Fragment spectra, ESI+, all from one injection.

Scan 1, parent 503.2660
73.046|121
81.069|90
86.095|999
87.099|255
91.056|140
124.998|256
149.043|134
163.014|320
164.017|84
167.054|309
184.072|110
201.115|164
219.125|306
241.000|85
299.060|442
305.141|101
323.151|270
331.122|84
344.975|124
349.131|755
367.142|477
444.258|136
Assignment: By mass alone: 149.043 C5H9O5+. Elutes at 17.4 min.

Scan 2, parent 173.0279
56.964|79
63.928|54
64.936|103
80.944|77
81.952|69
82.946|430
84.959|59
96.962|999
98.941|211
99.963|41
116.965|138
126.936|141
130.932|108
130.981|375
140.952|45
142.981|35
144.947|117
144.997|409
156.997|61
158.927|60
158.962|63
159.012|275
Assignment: Likely inorganic or metal-containing ion. A better scan would help confirm this. Confidence 0.78. Elutes at 17.4 min.

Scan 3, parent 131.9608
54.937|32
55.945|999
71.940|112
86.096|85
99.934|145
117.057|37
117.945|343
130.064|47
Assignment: Likely inorganic or metal-containing ion. Confidence 0.80. Elutes at 17.4 min.

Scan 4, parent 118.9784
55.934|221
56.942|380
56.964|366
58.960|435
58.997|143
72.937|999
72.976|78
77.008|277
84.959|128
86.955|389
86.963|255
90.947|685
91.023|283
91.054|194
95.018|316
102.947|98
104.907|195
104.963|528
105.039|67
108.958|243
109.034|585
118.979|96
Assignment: Likely inorganic or metal-containing ion. Confidence 0.80. Elutes at 17.4 min.

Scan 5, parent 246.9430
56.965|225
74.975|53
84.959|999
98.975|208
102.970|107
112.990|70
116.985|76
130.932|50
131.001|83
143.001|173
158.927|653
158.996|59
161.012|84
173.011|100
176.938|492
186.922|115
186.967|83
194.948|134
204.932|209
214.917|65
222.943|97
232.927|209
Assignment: Likely inorganic or metal-containing ion. Confidence 0.80. Elutes at 17.4 min.

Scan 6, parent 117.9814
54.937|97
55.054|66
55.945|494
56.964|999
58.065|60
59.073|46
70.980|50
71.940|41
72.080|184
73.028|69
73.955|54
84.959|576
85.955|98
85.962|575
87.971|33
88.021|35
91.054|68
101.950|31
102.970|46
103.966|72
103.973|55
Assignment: Likely inorganic or metal-containing ion. Confidence 0.80. Elutes at 17.4 min.

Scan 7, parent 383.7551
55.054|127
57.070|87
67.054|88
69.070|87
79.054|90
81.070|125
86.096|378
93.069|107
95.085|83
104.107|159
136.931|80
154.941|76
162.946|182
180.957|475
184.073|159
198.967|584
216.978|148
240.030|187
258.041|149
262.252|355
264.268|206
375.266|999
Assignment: By mass alone: 104.107 C5H14NO+, 95.085 C7H11+, 93.069 C7H9+, 86.096 C5H12N+, 81.070 C6H9+, 79.054 C6H7+, 69.070 C5H9+, 67.054 C5H7+, 57.070 C4H9+, 55.054 C4H7+. Possible markers: 104.107 (choline). Elutes at 17.4 min.

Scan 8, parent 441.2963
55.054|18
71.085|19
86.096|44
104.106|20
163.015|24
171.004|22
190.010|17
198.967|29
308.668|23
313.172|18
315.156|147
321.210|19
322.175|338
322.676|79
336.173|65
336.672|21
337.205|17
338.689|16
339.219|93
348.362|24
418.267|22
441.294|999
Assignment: By mass alone: 104.106 C5H14NO+, 86.096 C5H12N+, 71.085 C5H11+, 55.054 C4H7+. Elutes at 17.4 min.

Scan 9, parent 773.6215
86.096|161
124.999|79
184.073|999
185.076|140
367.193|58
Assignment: Likely the lipid PC O-36:2 (C44H86NO7P, [M+H]+). What was isolated is the M+1 isotope of that ion. Confidence 0.84. Elutes at 17.4 min.

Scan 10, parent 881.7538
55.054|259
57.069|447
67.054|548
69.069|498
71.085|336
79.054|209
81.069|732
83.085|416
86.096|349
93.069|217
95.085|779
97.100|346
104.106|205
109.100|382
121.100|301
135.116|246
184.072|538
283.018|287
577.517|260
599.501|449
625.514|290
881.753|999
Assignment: By mass alone: 135.116 C10H15+, 121.100 C9H13+, 109.100 C8H13+, 104.106 C5H14NO+, 97.100 C7H13+, 95.085 C7H11+, 93.069 C7H9+, 86.096 C5H12N+, 83.085 C6H11+, 81.069 C6H9+, 79.054 C6H7+, 71.085 C5H11+, 69.069 C5H9+, 67.054 C5H7+, 57.069 C4H9+, 55.054 C4H7+. Possible markers: 104.106 (choline). Elutes at 17.4 min.

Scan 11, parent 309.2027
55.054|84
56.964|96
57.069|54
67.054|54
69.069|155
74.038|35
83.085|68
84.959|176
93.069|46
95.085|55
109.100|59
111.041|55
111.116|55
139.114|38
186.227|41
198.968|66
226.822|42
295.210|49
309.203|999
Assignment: Likely formula C16H30O4 ([M+Na]+, ion C16H30NaO4+). Confidence 0.96. Elutes at 17.4 min.
Candidates for C16H30O4 [M+Na]+, with the chance of each: 2,2,4-Trimethyl-1,3-pentadienol diisobutyrate, CC(C)C(=O)OCC(C)(C)C(OC(=O)C(C)C)C(C)C: 30%; (3-butanoyloxy-2,2,4-trimethylpentyl) butanoate, CCCC(=O)OCC(C)(C)C(OC(=O)CCC)C(C)C: 12%; 2,4,4-trimethylpentane-1,3-diyl bis(2-methylpropanoate), CC(C)C(=O)OCC(C)C(OC(=O)C(C)C)C(C)(C)C: 9%; [2,2,4-trimethyl-3-(2-methylpropanoyloxy)pentyl] butanoate, CCCC(=O)OCC(C)(C)C(OC(=O)C(C)C)C(C)C: 4%; CC(C)C(=O)OC(C)C(C)C(OC(=O)C(C)C)C(C)C: 3%; none of these: 42%
Annotated peaks: 55.054 = C4H7+; 57.069 = C4H9+; 67.054 = C5H7+; 69.069 = C5H9+; 83.085 = C6H11+; 93.069 = C7H9+; 95.085 = C7H11+; 109.100 = C8H13+; 111.041 = C4H8NaO2+; 111.116 = C8H15+; 309.203 = C16H30NaO4+ precursor

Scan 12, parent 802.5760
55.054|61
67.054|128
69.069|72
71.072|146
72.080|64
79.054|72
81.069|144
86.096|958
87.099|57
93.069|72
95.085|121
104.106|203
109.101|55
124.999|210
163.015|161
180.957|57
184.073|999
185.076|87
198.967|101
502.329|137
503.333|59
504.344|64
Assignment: By mass alone: 109.101 C8H13+, 104.106 C5H14NO+, 95.085 C7H11+, 93.069 C7H9+, 86.096 C5H12N+, 81.069 C6H9+, 79.054 C6H7+, 72.080 C4H10N+, 69.069 C5H9+, 67.054 C5H7+, 55.054 C4H7+. Possible markers: 104.106 (choline). Elutes at 17.4 min.

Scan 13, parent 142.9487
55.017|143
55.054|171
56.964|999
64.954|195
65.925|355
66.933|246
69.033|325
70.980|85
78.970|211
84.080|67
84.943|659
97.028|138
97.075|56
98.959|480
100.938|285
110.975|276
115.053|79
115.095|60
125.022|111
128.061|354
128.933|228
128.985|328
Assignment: Mass differences fit C2H2O to 100.938, CO2 to 98.959. Elutes at 17.4 min.

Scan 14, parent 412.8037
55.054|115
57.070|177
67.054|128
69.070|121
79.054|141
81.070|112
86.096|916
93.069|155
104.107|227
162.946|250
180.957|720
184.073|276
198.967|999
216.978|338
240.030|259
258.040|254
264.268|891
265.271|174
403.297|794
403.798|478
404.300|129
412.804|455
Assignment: By mass alone: 104.107 C5H14NO+, 93.069 C7H9+, 86.096 C5H12N+, 81.070 C6H9+, 79.054 C6H7+, 69.070 C5H9+, 67.054 C5H7+, 57.070 C4H9+, 55.054 C4H7+. Possible markers: 104.107 (choline). Elutes at 17.4 min.

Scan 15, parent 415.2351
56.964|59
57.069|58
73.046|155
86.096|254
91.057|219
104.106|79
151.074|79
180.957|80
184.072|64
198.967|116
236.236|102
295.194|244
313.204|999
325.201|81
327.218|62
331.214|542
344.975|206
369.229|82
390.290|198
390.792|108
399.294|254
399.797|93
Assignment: By mass alone: 151.074 C9H11O2+, 104.106 C5H14NO+, 86.096 C5H12N+, 57.069 C4H9+. Ranked ion formulas (unconfirmed): C19H35N4O4S+ 0.08. Elutes at 17.4 min.

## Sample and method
Organism: Homo sapiens
Acquired on: Orbitrap Fusion Lumos
Group: suite 2 material C
Extract: cold ethanol protein precipitation
Method: C18 HSS T3, positive mode
Material: plasma (NIST RM 8231 suite)
Dataset: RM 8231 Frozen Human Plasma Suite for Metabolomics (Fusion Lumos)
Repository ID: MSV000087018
